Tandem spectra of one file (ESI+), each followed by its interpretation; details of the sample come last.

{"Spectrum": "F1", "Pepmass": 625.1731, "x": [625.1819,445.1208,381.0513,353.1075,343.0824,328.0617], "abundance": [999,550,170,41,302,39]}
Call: Ranked ion formulas (unconfirmed): C26H34NaO16+ (100% of fragment height). Top candidate: [M+Na]+ of C26H34O16. If C26H34NaO16+: fragment formulas: 445.1208 C15H25O15+, 381.0513 C9H17O16+, 343.0824 C18H15O7+. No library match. It comes off at 648 s.

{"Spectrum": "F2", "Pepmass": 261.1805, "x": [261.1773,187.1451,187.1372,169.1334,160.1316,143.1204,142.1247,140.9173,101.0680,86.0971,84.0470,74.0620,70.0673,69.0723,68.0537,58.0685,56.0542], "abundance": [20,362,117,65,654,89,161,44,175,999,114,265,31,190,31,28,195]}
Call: Ion formula probably C12H25N2O4+. This spectrum alone may not be enough to confirm it. It comes off at 650 s.

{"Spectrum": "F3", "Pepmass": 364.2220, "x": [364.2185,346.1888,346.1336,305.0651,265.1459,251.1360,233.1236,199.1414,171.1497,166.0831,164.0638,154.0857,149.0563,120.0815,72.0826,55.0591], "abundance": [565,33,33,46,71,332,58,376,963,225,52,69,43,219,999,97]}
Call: By mass alone: 171.1497 C9H19N2O+, 120.0815 C8H10N+. No formula scored well. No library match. It comes off at 650 s.

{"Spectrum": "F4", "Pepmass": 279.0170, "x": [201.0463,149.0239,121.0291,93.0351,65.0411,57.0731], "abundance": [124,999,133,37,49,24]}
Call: Ranked ion formulas (unconfirmed): C9H11O8S+ (56% of fragment height). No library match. It comes off at 659 s.

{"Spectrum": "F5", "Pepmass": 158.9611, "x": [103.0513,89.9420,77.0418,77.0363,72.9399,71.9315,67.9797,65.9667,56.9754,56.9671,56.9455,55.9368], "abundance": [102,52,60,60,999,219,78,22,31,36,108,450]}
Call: Likely inorganic or metal-containing ion. Confidence 0.80. It comes off at 660 s.

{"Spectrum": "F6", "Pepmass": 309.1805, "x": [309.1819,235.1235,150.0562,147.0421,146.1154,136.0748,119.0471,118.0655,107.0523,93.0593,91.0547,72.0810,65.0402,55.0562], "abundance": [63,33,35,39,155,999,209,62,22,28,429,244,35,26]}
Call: Composition C16H25N2O4+; not identified further. A better scan would help confirm this. It comes off at 660 s.

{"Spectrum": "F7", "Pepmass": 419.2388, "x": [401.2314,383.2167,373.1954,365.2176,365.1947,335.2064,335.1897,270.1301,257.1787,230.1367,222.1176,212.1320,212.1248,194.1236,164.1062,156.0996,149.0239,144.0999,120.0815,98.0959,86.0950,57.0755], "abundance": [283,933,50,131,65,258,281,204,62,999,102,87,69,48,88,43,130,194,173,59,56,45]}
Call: Ion formula probably C19H35N2O8+. A better scan would help confirm this. It comes off at 660 s.

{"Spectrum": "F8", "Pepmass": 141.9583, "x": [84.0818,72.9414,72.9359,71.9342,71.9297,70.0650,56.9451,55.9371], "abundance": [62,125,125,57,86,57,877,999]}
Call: Likely inorganic or metal-containing ion. Confidence 0.80. It comes off at 661 s.

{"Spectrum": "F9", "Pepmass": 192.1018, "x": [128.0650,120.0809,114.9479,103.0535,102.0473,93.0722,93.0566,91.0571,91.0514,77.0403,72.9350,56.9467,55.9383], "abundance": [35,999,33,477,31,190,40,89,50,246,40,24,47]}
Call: Composition C11H14NO2+; not identified further. A better scan would help confirm this. Confidence 0.93. It comes off at 661 s.
Peak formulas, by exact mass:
  m/z 120.0809 C8H10N+ loss of C3H4O2
  m/z 103.0535 C8H7+ loss of C3H7NO2

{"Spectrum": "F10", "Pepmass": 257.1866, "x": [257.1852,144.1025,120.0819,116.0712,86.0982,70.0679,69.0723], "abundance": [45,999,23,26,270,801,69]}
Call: Ion C13H25N2O3+, likely [M+H]+ of C13H24N2O3; structure open. Much of the strong signal is not assigned to this ion. It comes off at 661 s.

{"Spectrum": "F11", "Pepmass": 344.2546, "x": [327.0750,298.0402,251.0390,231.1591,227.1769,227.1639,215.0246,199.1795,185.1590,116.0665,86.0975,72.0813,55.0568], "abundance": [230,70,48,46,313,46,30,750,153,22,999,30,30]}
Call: Ion C17H34N3O4+, likely [M+H]+ of C17H33N3O4; structure open. A better scan would help confirm this. Confidence 0.78. It comes off at 661 s.
Peak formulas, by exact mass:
  m/z 231.1591 C12H23O4+ loss of C5H11N3
  m/z 227.1769 C12H23N2O2+ loss of C5H11NO2
  m/z 227.1639 C13H23O3+ loss of C4H11N3O
  m/z 86.0975 C5H12N+

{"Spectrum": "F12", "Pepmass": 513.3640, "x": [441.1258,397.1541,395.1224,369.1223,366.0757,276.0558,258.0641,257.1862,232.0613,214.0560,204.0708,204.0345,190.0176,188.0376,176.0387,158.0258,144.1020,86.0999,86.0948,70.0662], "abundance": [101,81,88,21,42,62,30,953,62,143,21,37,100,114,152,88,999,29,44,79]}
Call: [2M+H]+ of C13H24N2O3; a weak lead is CCOC(=O)C1CCCN1C(=O)C(N)C(C)CC or something close to it. This ion alone may not settle the call. Confidence 0.50. It comes off at 661 s.
Peak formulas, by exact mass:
  m/z 257.1862 C13H25N2O3+
  m/z 232.0613 C12H10NO4+
  m/z 144.1020 C7H14NO2+
  m/z 70.0662 C4H8N+

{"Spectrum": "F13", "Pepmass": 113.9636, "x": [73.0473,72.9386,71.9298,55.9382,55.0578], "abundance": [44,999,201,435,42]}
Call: Likely inorganic or metal-containing ion. Confidence 0.80. It comes off at 662 s.

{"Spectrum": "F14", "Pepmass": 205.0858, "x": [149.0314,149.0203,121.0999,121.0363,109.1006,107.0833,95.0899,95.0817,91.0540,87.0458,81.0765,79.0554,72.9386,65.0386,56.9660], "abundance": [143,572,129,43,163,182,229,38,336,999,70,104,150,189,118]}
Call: Composition C12H13O3+; not identified further. A better scan would help confirm this. Much of the strong signal is not assigned to this ion. It comes off at 662 s.

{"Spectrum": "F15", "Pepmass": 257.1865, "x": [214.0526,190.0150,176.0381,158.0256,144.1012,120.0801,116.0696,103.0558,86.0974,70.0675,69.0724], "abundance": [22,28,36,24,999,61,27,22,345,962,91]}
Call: By mass alone: 86.0974 C5H12N+. No formula scored well. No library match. It comes off at 662 s.

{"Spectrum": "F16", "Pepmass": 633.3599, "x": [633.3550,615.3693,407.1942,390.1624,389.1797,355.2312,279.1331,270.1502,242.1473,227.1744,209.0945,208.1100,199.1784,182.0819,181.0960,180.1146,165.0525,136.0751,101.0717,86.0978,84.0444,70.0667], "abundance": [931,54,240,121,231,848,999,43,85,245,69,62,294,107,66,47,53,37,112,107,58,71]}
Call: By mass alone: 101.0717 C4H9N2O+, 84.0444 C4H6NO+. No formula scored well. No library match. It comes off at 662 s.

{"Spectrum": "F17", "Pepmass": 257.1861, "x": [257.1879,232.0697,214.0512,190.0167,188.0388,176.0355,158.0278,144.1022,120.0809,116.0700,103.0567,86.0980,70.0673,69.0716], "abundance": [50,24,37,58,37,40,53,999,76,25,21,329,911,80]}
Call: By mass alone: 144.1022 C7H14NO2+. No formula scored well. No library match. It comes off at 663 s.

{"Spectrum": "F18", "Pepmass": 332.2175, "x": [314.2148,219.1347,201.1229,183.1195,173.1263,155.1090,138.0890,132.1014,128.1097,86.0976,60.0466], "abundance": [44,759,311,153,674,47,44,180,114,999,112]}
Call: Ion formula probably C15H30N3O5+. This spectrum alone may not be enough to confirm it. It comes off at 663 s.

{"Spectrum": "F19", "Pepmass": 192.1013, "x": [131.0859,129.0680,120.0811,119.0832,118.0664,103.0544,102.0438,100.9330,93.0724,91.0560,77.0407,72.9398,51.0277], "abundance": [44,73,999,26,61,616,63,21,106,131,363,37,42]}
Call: Composition C11H14NO2+; not identified further. A better scan would help confirm this. Confidence 0.93. It comes off at 664 s.
Peak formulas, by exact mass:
  m/z 131.0859 C10H11+ loss of CH3NO2
  m/z 120.0811 C8H10N+ loss of C3H4O2
  m/z 103.0544 C8H7+ loss of C3H7NO2

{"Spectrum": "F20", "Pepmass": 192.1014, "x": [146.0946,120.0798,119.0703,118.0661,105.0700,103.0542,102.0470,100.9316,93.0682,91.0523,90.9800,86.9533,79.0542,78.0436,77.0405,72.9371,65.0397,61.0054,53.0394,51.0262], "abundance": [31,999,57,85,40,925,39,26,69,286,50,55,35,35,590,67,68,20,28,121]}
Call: Composition C11H14NO2+; not identified further. A better scan would help confirm this. It comes off at 664 s.

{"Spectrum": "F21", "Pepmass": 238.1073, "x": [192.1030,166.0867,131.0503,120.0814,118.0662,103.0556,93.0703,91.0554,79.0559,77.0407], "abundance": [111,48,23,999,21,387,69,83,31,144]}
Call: Ion C12H16NO4+, likely [M+H]+ of C12H15NO4; structure open. A better scan would help confirm this. Confidence 0.92. It comes off at 664 s.
Peak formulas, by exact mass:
  m/z 192.1030 C11H14NO2+ loss of CH2O2
  m/z 166.0867 C9H12NO2+ loss of C3H4O2
  m/z 120.0814 C8H10N+ loss of C4H6O4
  m/z 93.0703 C7H9+ loss of C5H7NO4
Ranked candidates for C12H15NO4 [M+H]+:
  N-lactoyl-phenylalanine, CC(O)C(=O)NC(Cc1ccccc1)C(=O)O 6%
  2-[(2S)-2-amino-3-phenylpropanoyl]oxypropanoic acid, CC(OC(=O)C(N)Cc1ccccc1)C(=O)O 4%
  something else 90%

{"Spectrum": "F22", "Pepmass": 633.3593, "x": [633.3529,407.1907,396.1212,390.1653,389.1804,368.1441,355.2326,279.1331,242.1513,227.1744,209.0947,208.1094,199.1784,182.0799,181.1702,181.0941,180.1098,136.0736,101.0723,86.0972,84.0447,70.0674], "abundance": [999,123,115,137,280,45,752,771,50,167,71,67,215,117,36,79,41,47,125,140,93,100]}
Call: By mass alone: 86.0972 C5H12N+, 84.0447 C4H6NO+. No formula scored well. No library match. It comes off at 665 s.

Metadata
Source given for the study: vinegar
Acquired on: Agilent 5977B,  TripleTOF5600
Material: commercial vinegar
Data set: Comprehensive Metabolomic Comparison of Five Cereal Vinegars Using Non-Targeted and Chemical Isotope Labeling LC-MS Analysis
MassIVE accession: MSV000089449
